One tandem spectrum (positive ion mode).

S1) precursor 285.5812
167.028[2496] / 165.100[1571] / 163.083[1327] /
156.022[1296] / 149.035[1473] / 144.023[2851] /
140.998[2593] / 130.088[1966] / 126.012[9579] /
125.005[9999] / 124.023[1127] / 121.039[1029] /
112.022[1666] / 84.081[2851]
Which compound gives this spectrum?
Fragments with one fitting formula: 84.081 C5H10N+. Often a marker: 84.081 (lysine or pipecolate immonium); isomers are possible. No confident formula. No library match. It comes off at 55 s.

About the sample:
Species: Homo sapiens
Instrument: maXis
Material: plasma
Dataset: S aureus infection biomarkers
